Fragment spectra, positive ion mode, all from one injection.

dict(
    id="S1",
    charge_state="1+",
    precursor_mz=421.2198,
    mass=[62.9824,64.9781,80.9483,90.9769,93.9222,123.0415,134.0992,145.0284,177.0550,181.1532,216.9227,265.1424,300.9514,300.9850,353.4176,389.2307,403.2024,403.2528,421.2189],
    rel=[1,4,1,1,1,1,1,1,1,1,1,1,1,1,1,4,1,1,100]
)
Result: Ion formula probably C21H34NaO7+. A better scan would help confirm this. Elutes at 368 s. Collision energy 40.

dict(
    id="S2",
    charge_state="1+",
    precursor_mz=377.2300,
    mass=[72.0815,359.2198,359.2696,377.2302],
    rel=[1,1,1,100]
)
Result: Ion formula probably C20H34NaO5+. Elutes at 369 s. Collision energy 40.

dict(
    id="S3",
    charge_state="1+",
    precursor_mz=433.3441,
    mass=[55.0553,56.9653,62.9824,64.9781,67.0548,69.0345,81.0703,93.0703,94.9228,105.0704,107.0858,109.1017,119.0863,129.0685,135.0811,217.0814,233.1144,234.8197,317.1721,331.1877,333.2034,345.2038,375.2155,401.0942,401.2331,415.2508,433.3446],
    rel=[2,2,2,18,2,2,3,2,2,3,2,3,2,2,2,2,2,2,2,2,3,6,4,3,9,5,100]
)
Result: Composition C29H46NaO+; not identified further. This ion alone may not settle the call. Elutes at 369 s. Collision energy 40.

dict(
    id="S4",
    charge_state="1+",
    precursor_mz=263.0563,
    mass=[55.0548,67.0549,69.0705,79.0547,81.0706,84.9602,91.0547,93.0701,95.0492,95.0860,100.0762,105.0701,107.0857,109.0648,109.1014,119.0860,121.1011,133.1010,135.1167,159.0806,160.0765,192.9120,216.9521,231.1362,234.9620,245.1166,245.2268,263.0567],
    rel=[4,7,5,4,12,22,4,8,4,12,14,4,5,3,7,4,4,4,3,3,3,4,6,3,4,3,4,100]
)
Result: Low-mass fragments fit 121.1011 C9H13+, 107.0857 C8H11+, 105.0701 C8H9+, 100.0762 C5H10NO+, 95.0492 C6H7O+, 93.0701 C7H9+, 91.0547 C7H7+, 79.0547 C6H7+, 67.0549 C5H7+, 55.0548 C4H7+. Often a marker: 91.0547 (benzyl or tropylium); isomers are possible. The spectrum may be mixed. Elutes at 369 s. Collision energy 40.

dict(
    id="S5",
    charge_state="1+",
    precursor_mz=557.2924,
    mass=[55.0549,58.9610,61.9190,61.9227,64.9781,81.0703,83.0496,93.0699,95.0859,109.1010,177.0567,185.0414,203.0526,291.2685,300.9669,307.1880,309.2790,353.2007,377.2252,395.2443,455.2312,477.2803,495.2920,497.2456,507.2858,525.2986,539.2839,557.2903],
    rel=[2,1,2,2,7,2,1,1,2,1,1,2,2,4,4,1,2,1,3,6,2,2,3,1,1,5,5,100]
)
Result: Neutral losses: H2O to 539.2839. Low-mass fragments fit 109.1010 C8H13+, 95.0859 C7H11+, 93.0699 C7H9+, 83.0496 C5H7O+, 81.0703 C6H9+, 55.0549 C4H7+. Elutes at 369 s. Collision energy 40.

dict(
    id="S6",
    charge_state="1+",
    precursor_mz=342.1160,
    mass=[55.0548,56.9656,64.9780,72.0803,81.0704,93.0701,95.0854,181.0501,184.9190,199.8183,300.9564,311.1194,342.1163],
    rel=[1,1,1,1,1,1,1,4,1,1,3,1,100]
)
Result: Low-mass fragments fit 95.0854 C7H11+, 93.0701 C7H9+, 81.0704 C6H9+, 72.0803 C4H10N+, 55.0548 C4H7+. Elutes at 369 s. Collision energy 40.

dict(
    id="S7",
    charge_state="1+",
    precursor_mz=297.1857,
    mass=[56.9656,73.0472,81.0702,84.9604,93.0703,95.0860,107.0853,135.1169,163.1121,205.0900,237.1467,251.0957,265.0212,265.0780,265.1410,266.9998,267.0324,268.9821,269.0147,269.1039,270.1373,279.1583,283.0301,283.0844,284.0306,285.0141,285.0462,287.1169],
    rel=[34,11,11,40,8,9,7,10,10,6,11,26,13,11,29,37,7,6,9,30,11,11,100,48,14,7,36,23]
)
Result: Ion formula probably C20H25O2+. This spectrum alone may not be enough to confirm it. Much of the strong signal is not assigned to this ion. The spectrum may be mixed. Elutes at 370 s. Collision energy 40.

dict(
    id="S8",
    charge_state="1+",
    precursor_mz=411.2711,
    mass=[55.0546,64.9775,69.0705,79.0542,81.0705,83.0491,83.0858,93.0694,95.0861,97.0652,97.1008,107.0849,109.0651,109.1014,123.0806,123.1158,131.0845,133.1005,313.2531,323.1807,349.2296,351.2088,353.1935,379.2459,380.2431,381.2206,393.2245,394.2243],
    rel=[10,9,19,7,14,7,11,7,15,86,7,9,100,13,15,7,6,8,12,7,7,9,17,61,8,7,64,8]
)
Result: Neutral losses: CH4O to 379.2459. Low-mass fragments fit 123.0806 C8H11O+, 109.1014 C8H13+, 109.0651 C7H9O+, 97.1008 C7H13+, 97.0652 C6H9O+, 95.0861 C7H11+, 93.0694 C7H9+, 83.0858 C6H11+, 81.0705 C6H9+, 79.0542 C6H7+, 69.0705 C5H9+, 55.0546 C4H7+. The spectrum may be mixed. Elutes at 370 s. Collision energy 40.

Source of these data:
Organism: Triticum aestivum
Acquired on: Thermo Q Exactive HF-X Orbitrap
Strain: Zhengmai 7698
Material: grain
Method: positive polarity, C18
Extract: 80% methanol
Sample metadata: chromatography: Reversed phase; Thermo Hypersil GOLD C18 (100 x 2.1mm, 1.9um); cultivar: ZM7698
Dataset: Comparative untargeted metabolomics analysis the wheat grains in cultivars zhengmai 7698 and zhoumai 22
